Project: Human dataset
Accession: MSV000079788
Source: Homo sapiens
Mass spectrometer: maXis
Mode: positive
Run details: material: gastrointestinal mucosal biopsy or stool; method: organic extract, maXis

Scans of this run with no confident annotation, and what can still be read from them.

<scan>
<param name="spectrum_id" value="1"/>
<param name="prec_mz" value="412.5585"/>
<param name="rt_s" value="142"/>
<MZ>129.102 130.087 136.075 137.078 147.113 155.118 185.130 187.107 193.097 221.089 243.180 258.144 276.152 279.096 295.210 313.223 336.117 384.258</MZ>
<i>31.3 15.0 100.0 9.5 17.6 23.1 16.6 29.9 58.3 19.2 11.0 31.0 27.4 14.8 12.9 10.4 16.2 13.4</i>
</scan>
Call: Formula: undetermined. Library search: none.

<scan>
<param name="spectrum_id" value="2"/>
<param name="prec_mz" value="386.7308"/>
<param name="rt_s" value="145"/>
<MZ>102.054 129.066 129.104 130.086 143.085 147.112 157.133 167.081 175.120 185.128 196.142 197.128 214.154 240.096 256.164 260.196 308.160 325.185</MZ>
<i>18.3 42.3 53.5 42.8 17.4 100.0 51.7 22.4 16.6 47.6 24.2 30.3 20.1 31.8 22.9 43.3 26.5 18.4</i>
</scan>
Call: By mass alone: 147.112 C6H15N2O2+, 129.104 C6H13N2O+. Formula: undetermined. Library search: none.

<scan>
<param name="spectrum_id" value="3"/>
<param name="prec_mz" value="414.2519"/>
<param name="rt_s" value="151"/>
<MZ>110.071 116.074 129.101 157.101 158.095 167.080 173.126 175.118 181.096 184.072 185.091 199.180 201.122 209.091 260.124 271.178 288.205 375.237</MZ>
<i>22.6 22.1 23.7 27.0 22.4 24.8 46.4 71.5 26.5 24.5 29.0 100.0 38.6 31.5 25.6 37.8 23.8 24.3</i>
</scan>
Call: Formula: undetermined. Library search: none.

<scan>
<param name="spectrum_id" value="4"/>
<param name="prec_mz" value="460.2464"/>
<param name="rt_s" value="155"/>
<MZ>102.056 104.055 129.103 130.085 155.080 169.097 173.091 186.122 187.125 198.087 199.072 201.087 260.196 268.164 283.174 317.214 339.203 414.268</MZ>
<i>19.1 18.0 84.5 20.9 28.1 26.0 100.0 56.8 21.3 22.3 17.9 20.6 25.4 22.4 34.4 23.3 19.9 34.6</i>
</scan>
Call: By mass alone: 129.103 C6H13N2O+, 102.056 C4H8NO2+. Formula: undetermined. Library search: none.

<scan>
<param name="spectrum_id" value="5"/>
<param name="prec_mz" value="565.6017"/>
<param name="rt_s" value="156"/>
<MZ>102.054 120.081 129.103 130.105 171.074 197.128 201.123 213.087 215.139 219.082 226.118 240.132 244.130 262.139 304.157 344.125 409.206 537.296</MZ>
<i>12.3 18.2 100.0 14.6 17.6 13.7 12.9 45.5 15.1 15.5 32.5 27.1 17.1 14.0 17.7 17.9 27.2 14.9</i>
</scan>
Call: By mass alone: 120.081 C8H10N+, 102.054 C4H8NO2+. Often a marker: 120.081 (phenylalanine immonium); isomers are possible. Formula: undetermined. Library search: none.

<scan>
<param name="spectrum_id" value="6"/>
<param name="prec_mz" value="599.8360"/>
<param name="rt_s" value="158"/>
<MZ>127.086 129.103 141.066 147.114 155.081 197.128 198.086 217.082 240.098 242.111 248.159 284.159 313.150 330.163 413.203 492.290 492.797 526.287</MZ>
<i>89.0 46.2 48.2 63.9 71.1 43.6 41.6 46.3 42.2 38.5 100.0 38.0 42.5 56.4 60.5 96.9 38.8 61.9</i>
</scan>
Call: By mass alone: 129.103 C6H13N2O+. Formula: undetermined. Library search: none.

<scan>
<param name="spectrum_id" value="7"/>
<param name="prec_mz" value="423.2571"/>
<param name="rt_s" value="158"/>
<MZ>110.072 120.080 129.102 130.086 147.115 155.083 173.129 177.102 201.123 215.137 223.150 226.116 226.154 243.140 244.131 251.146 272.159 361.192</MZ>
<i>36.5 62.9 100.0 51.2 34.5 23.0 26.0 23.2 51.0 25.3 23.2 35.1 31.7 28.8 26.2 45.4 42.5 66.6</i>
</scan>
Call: Formula: undetermined. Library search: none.

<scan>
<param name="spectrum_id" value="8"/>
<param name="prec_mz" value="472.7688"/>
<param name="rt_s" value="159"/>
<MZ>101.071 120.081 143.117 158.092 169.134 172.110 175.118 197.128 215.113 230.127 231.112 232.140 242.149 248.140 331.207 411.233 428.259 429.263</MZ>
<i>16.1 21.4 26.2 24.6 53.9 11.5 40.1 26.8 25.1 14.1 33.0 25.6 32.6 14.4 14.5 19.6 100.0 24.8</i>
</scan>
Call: By mass alone: 120.081 C8H10N+, 101.071 C4H9N2O+. Often a marker: 120.081 (phenylalanine immonium); isomers are possible. Formula: undetermined. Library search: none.
